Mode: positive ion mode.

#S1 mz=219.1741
119.0853 0.207 <C9H11+ loss of C6H12O>
123.0796 0.110 <C8H11O+ loss of C7H12>
131.0849 0.117 <C10H11+ loss of C5H12O>
133.1010 0.178 <C10H13+ loss of C5H10O>
135.0804 0.202 <C9H11O+ loss of C6H12>
135.1162 0.091 <C10H15+ loss of C5H8O>
145.0992 0.105
146.0705 0.092
147.1121 0.082
161.0954 0.245 <C11H13O+ loss of C4H10>
161.1313 0.135 <C12H17+ loss of C3H6O>
163.1094 0.187
173.0965 0.114
177.1271 0.151 <C12H17O+ loss of C3H6>
189.1281 0.171 <C13H17O+ loss of C2H6>
203.1434 0.579 <C14H19O+ loss of CH4>
204.1468 0.123
219.1744 1.000 <C15H23O+ (precursor)>
Interpretation: Likely formula C15H22O ([M+H]+, ion C15H23O+). Elutes at 6.2 min.

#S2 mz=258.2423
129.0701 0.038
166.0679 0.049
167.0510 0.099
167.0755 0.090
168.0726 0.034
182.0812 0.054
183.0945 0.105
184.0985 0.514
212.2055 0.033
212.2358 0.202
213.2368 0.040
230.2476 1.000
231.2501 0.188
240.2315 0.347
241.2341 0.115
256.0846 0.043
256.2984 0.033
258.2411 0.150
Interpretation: Losses from the precursor: H2O to 240.2315, CO to 230.2476. Formula: undetermined. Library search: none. Elutes at 6.1 min.

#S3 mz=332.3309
97.0642 0.014
109.0982 0.013
153.0018 0.033
153.9999 0.014
154.9803 0.013
155.0180 0.061
157.0141 0.016
171.0142 0.367
172.0144 0.053
173.0078 0.032
189.0232 0.020
194.0297 0.018
239.1103 0.025
240.2684 1.000 <C16H34N+ loss of C7H8>
241.2714 0.229
242.2739 0.028
330.3411 0.019
332.3309 0.761 <C23H42N+ (precursor)>
Interpretation: Benzyl-dimethyl-tetradecylammonium, CCCCCCCCCCCCCC[N+](C)(C)Cc1ccccc1 or a close isomer (C23H42N, [M]+). Likely class: Benzene and substituted derivatives. A better scan would help confirm this. Elutes at 6.5 min.
Candidates for C23H42N [M]+, with the chance of each: Benzyl-dimethyl-tetradecylammonium, CCCCCCCCCCCCCC[N+](C)(C)Cc1ccccc1, p=0.42 | benzyl-dodecyl-diethylazanium, CCCCCCCCCCCC[N+](CC)(CC)Cc1ccccc1, p=0.03 | not listed, p=0.55

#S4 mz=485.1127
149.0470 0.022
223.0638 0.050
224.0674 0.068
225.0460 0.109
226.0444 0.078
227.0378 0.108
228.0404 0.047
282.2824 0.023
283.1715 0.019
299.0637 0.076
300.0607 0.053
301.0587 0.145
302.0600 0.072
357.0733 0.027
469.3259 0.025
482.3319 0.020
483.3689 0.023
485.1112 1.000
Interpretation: Formula: undetermined. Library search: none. Elutes at 7.1 min.

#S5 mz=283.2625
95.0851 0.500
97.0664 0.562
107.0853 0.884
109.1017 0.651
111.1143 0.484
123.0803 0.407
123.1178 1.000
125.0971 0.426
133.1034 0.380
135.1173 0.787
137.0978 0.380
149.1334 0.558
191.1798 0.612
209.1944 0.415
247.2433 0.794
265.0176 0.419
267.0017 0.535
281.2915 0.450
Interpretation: Composition C18H35O2+; not identified further. Much of the strong signal is not assigned to this ion. Elutes at 6.5 min.

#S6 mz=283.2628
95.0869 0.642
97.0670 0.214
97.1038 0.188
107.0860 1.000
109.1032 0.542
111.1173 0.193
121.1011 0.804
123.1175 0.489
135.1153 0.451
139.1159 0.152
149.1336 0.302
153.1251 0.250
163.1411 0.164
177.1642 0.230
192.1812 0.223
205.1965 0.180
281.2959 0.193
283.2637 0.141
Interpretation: Probably FA 18:1, C18H34O2, as [M+H]+. Elutes at 6.6 min.

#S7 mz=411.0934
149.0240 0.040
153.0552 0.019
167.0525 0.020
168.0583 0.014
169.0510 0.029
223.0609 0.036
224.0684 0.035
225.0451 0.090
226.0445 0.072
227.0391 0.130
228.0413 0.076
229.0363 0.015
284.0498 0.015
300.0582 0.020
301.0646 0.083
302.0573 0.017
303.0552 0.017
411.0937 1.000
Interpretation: Ranked ion formulas (unconfirmed): C20H16FN4O3S+ (score 0.81, explains 97%). Assuming C20H16FN4O3S+: peaks explained: 301.0646 C15H13N2O3S+, 300.0582 C18H10N3S+, 228.0413 C11H6N3O3+, 226.0445 C9H9FN3OS+, 223.0609 C12H7N4O+, 168.0583 C7H10N3S+, 153.0552 C8H9O3+, 149.0240 C8H5O3+. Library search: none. Elutes at 6.5 min.

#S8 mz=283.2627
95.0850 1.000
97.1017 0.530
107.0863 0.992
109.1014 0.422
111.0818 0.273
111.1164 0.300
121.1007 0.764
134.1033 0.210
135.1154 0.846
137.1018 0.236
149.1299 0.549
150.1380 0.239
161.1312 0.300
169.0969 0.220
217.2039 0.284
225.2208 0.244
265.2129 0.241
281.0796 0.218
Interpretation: Composition C18H35O2+; not identified further. Elutes at 6.7 min.

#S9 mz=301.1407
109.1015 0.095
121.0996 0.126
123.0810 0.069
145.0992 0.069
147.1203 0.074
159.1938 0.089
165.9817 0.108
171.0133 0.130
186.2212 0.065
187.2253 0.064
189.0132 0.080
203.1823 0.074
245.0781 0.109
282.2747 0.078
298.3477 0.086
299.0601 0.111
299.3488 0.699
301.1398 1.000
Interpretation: Tentative composition C16H22NaO4+. Elutes at 6.4 min.

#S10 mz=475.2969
147.1164 0.018
171.0147 0.012
175.0137 0.023
251.0464 1.000 <C12H12O4P+>
252.0502 0.102
253.0519 0.015
269.0552 0.018
307.1089 0.888 <C16H20O4P+ loss of C12H24>
308.1124 0.120
309.1156 0.023
325.1161 0.018
363.1716 0.557 <C20H28O4P+ loss of C8H16>
364.1750 0.121
365.1817 0.017
419.2318 0.029
420.2443 0.010
473.3351 0.012
Interpretation: Likely formula C28H43O4P ([M+H]+, ion C28H44O4P+). Likely class: Organic phosphoric acids and derivatives. Elutes at 7.1 min.
Candidates for C28H43O4P [M+H]+, with the chance of each: bis(2,4-ditert-butylphenyl) hydrogen phosphate, CC(C)(C)c1ccc(OP(=O)(O)Oc2ccc(C(C)(C)C)cc2C(C)(C)C)c(C(C)(C)C)c1, p=0.30 | bis(2,6-ditert-butylphenyl) hydrogen phosphate, CC(C)(C)c1cccc(C(C)(C)C)c1OP(=O)(O)Oc1c(C(C)(C)C)cccc1C(C)(C)C, p=0.07 | CC(C)(C)CC(C)(C)c1ccc(OP(=O)(O)Oc2ccc(C(C)(C)CC(C)(C)C)cc2)cc1, p=0.04 | bis(3,5-ditert-butylphenyl) hydrogen phosphate, CC(C)(C)c1cc(OP(=O)(O)Oc2cc(C(C)(C)C)cc(C(C)(C)C)c2)cc(C(C)(C)C)c1, p=0.03 | not listed, p=0.56

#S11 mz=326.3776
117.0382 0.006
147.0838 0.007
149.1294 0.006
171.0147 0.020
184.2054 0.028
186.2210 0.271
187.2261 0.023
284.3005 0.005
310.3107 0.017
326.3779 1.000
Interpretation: Ranked ion formulas (unconfirmed): C22H48N+ (score 0.79, explains 48%). Assuming C22H48N+: fragments: 186.2210 C12H28N+, 184.2054 C12H26N+. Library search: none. Elutes at 6.9 min.

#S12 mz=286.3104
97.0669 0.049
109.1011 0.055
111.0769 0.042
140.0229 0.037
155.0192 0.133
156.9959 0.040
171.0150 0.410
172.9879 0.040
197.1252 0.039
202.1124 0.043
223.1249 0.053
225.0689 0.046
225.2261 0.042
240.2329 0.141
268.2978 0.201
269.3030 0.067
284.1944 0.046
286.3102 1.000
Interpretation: Tentative composition C18H40NO+. A better scan would help confirm this. Elutes at 6.2 min.

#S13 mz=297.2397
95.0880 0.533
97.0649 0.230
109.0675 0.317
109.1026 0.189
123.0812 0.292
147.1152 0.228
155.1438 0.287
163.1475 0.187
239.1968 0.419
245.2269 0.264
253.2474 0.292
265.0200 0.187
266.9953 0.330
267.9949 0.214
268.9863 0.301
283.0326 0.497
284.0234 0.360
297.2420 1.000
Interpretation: Fragments with one fitting formula: 97.0649 C6H9O+. Formula: undetermined. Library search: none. Elutes at 6.8 min.

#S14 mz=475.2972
147.1164 0.025
175.0154 0.018
251.0465 1.000 <C12H12O4P+>
252.0508 0.123
269.0567 0.025
307.1093 0.786 <C16H20O4P+ loss of C12H24>
308.1108 0.133
309.1140 0.019
325.1183 0.015
363.1712 0.532 <C20H28O4P+ loss of C8H16>
364.1748 0.135
365.1720 0.026
419.2372 0.033
420.2348 0.013
473.3305 0.013
Interpretation: Likely formula C28H43O4P ([M+H]+, ion C28H44O4P+). Likely class: Organic phosphoric acids and derivatives. Elutes at 7.1 min.
Candidates for C28H43O4P [M+H]+, with the chance of each: bis(2,4-ditert-butylphenyl) hydrogen phosphate, CC(C)(C)c1ccc(OP(=O)(O)Oc2ccc(C(C)(C)C)cc2C(C)(C)C)c(C(C)(C)C)c1, p=0.30 | bis(2,6-ditert-butylphenyl) hydrogen phosphate, CC(C)(C)c1cccc(C(C)(C)C)c1OP(=O)(O)Oc1c(C(C)(C)C)cccc1C(C)(C)C, p=0.07 | CC(C)(C)CC(C)(C)c1ccc(OP(=O)(O)Oc2ccc(C(C)(C)CC(C)(C)C)cc2)cc1, p=0.04 | bis(3,5-ditert-butylphenyl) hydrogen phosphate, CC(C)(C)c1cc(OP(=O)(O)Oc2cc(C(C)(C)C)cc(C(C)(C)C)c2)cc(C(C)(C)C)c1, p=0.03 | not listed, p=0.56

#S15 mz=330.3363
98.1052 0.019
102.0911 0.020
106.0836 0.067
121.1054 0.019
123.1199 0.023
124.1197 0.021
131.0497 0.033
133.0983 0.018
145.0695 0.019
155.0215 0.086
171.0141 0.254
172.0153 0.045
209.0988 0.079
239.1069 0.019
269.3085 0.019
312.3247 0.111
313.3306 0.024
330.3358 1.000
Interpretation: Tentative composition C20H44NO2+. Elutes at 6.2 min.

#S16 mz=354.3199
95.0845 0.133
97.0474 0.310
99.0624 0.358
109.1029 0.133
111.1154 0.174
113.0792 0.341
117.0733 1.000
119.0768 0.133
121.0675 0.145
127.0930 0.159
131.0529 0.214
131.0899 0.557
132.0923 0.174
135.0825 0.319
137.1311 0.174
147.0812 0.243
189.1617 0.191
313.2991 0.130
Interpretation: Formula: undetermined. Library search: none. Elutes at 6.3 min.

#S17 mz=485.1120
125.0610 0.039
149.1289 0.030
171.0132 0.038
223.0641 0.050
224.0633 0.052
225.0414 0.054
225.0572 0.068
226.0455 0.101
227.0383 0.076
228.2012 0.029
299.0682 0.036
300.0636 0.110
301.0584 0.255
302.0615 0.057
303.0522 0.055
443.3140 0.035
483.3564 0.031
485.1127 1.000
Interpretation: Formula: undetermined. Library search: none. Elutes at 7.1 min.

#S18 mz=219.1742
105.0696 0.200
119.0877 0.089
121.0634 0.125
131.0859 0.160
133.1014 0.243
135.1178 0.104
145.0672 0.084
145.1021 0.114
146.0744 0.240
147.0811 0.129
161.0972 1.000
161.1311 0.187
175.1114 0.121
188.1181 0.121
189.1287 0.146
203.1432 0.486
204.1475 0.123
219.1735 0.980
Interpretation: Composition C15H23O+; not identified further. Elutes at 6.2 min.

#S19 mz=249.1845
106.0746 0.010
119.0853 0.016
123.1162 0.011
137.0604 0.225 <C8H9O2+ loss of C8H16>
146.0768 0.017
159.0853 0.021
175.1108 0.036
177.0859 0.023
193.1221 1.000 <C12H17O2+ (piece *c1cc(C(C)=O)cc(C(C)(C)C)c1O)>
194.1254 0.130
195.0995 0.026
195.1272 0.016
249.1848 0.226 <C16H25O2+ (precursor)>
Interpretation: [M+H]+ of C16H24O2, probably 3',5'-Bis(tert-butyl)-4'-hydroxyacetophenone, CC(=O)c1cc(C(C)(C)C)c(O)c(C(C)(C)C)c1. Elutes at 6.1 min.
Candidates for C16H24O2 [M+H]+, with the chance of each: 3',5'-Bis(tert-butyl)-4'-hydroxyacetophenone, CC(=O)c1cc(C(C)(C)C)c(O)c(C(C)(C)C)c1, p=0.86 | 1-(3,5-dibutyl-4-hydroxyphenyl)ethanone, CCCCc1cc(C(C)=O)cc(CCCC)c1O, p=0.04 | not listed, p=0.10

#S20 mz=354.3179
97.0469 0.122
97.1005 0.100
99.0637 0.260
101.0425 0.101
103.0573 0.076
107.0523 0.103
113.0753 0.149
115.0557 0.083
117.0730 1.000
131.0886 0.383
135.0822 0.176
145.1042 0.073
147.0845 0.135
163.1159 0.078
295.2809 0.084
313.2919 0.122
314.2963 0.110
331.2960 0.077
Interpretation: Fragments with one fitting formula: 97.1005 C7H13+. Formula: undetermined. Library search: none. Elutes at 6.9 min.

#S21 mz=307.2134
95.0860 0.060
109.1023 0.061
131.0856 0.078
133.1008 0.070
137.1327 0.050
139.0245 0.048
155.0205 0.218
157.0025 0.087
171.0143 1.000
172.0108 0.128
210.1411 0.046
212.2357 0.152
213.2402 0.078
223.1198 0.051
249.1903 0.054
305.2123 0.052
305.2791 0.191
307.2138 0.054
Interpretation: Fragments with one fitting formula: 137.1327 C10H17+, 133.1008 C10H13+, 131.0856 C10H11+, 95.0860 C7H11+. Formula: undetermined. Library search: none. Elutes at 6.1 min.

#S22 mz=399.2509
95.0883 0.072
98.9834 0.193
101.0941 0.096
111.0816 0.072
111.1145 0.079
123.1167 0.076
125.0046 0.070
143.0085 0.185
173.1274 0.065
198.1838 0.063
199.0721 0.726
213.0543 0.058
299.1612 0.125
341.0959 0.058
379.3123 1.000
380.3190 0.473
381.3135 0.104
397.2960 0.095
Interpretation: Tentative composition C18H40O7P+. Much of the strong signal is not assigned to this ion. Elutes at 6.3 min.

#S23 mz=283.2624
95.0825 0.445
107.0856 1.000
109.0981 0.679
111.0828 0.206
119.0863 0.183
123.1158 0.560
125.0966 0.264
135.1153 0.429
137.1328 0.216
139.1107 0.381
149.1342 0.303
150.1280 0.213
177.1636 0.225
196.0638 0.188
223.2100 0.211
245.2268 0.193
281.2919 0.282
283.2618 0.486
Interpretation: Composition C18H35O2+; not identified further. Much of the strong signal is not assigned to this ion. Elutes at 6.5 min.

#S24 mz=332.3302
121.0164 0.025
133.1005 0.013
136.1127 0.012
137.0075 0.027
139.1125 0.033
153.0068 0.017
155.0193 0.058
156.0183 0.026
157.0082 0.012
171.0134 0.249
172.0130 0.016
173.0117 0.026
203.1324 0.017
217.1454 0.014
237.2189 0.013
240.2680 1.000 <C16H34N+ loss of C7H8>
241.2720 0.234
332.3306 0.794 <C23H42N+ (precursor)>
Interpretation: Benzyl-dimethyl-tetradecylammonium, CCCCCCCCCCCCCC[N+](C)(C)Cc1ccccc1 or a close isomer (C23H42N, [M]+). Likely class: Benzene and substituted derivatives. A better scan would help confirm this. Elutes at 6.5 min.
Candidates for C23H42N [M]+, with the chance of each: Benzyl-dimethyl-tetradecylammonium, CCCCCCCCCCCCCC[N+](C)(C)Cc1ccccc1, p=0.42 | benzyl-dodecyl-diethylazanium, CCCCCCCCCCCC[N+](CC)(CC)Cc1ccccc1, p=0.03 | not listed, p=0.55

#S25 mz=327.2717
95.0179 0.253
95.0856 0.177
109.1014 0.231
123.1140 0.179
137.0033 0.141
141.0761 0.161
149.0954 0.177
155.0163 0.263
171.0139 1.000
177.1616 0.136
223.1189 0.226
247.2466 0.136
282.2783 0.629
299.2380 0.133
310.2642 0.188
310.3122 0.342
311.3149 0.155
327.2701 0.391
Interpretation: Fragments with one fitting formula: 109.1014 C8H13+, 95.0856 C7H11+. Formula: undetermined. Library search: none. Elutes at 6.7 min.

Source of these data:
Instrument: maXis
Sample metadata: method: C18 reversed phase LC, maXis Q-TOF, ESI positive; run type: blank
Dataset: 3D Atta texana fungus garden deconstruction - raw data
